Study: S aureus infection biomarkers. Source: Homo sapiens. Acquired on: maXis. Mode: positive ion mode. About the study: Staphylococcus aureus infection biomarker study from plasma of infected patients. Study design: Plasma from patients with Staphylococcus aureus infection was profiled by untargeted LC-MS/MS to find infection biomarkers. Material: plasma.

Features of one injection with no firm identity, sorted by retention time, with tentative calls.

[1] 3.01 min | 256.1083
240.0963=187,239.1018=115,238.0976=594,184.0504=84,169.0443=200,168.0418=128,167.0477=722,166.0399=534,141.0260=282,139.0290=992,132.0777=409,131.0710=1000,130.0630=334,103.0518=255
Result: [M+H]+ of C13H18ClNO2, probably Radafaxine, CC1NC(C)(C)COC1(O)c1cccc(Cl)c1. Class: Oxazinanes. Confidence 0.77.
Fragment ions: m/z 103.0518 C8H7+; m/z 130.0630 C9H8N+; m/z 139.0290 C8H8Cl+; m/z 166.0399 C9H9ClN+ (loss of C4H10O2); m/z 184.0504 C9H11ClNO+ (loss of C4H8O); m/z 238.0976 C13H17ClNO+ (loss of H2O)
Chance of each structure for C13H18ClNO2 [M+H]+: Radafaxine, CC1NC(C)(C)COC1(O)c1cccc(Cl)c1 77%; hydroxybupropion, CC(NC(C)(C)CO)C(=O)c1cccc(Cl)c1 12%; 2-(4-chlorophenyl)-3,5,5-trimethylmorpholin-2-ol, CC1NC(C)(C)COC1(O)c1ccc(Cl)cc1 4%; none of these 7%

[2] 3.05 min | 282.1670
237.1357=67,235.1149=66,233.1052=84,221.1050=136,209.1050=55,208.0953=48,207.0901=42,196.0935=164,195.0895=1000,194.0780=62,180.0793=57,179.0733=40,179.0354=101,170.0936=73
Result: The ion is C13H25NNaO4+. Another ion of the same compound would help confirm this. Much of the strong signal is not assigned to this ion.

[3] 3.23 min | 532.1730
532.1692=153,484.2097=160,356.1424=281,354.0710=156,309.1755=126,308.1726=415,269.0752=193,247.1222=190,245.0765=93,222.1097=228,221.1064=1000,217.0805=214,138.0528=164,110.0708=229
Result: C25H30N3O8S+; most likely C25H29N3O8S as [M+H]+. No structure assigned. This scan alone may not settle the call. Confidence 0.79.
Fragment ions: m/z 110.0708 C5H8N3+; m/z 138.0528 C7H8NO2+; m/z 221.1064 C15H13N2+; m/z 308.1726 C19H22N3O+; m/z 484.2097 C25H30N3O7+ (loss of OS); m/z 532.1692 C25H30N3O8S+ precursor
Chance of each structure for C25H29N3O8S [M+H]+: O=C(O)C1OC(OCCN2CCN(C3=Nc4ccccc4[S+]([O-])c4ccccc43)CC2)C(O)C(O)C1O (in silico) 10%; none of these 90%

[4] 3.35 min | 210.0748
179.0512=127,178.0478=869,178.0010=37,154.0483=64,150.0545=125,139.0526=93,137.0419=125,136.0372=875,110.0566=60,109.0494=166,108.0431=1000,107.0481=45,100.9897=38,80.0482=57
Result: [M+H]+ of C10H11NO4, probably methyl 5-acetamido-2-hydroxybenzoate, COC(=O)c1cc(NC(C)=O)ccc1O. Class: Benzene and substituted derivatives. Confidence 0.72.
Fragment ions: m/z 80.0482 C5H6N+; m/z 107.0481 C7H7O+; m/z 108.0431 C6H6NO+; m/z 136.0372 C7H6NO2+ (loss of C3H6O2); m/z 150.0545 C8H8NO2+ (loss of C2H4O2); m/z 154.0483 C7H8NO3+ (loss of C3H4O); m/z 178.0478 C9H8NO3+ (loss of CH4O)
Chance of each structure for C10H11NO4 [M+H]+: methyl 5-acetamido-2-hydroxybenzoate, COC(=O)c1cc(NC(C)=O)ccc1O 72%; methyl 4-acetamido-2-hydroxybenzoate, COC(=O)c1ccc(NC(C)=O)cc1O 6%; none of these 22%

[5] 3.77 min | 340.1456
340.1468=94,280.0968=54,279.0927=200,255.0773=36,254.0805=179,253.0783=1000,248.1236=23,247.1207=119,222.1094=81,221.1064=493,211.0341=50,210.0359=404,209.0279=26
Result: [M+H]+ of C19H21N3OS; best candidate, uncertain: Quetiapine Hydroxy Impurity, OCCN1CCN(C2=Nc3ccccc3Sc3ccccc32)CC1. Class: Benzothiazepines. Confidence 0.68.
Fragment ions: m/z 210.0359 C13H8NS+; m/z 221.1064 C15H13N2+; m/z 247.1207 C17H15N2+ (loss of C2H7NOS); m/z 253.0783 C15H13N2S+ (loss of C4H9NO); m/z 279.0927 C17H15N2S+ (loss of C2H7NO); m/z 340.1468 C19H22N3OS+ precursor
Chance of each structure for C19H21N3OS [M+H]+: Quetiapine Hydroxy Impurity, OCCN1CCN(C2=Nc3ccccc3Sc3ccccc32)CC1 68%; [CH2-][S+]1C2=C(C=C=C2)C(N2CCN(CCO)CC2)=Nc2ccccc21 (in silico) 3%; none of these 29%

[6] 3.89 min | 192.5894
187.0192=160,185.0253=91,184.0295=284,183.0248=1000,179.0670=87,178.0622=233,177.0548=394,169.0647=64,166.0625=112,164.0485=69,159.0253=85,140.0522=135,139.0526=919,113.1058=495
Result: No confident formula. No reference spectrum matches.

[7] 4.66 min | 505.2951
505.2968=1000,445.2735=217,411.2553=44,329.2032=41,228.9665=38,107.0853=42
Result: Losses from the precursor: C2H4O2 to 445.2735. Low-mass fragments fit 107.0853 C8H11+. No confident formula. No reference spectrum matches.

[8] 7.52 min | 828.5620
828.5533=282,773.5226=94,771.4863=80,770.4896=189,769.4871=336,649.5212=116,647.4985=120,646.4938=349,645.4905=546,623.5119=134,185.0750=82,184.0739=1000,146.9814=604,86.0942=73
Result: Losses from the precursor: C3H9N to 769.4871. Low-mass fragments fit 86.0942 C5H12N+. No confident formula. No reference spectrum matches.

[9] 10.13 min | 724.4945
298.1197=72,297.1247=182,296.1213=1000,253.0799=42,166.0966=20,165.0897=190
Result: Formula candidates: C40H70NO10+ (score 0.11, explains 88%). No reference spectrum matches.
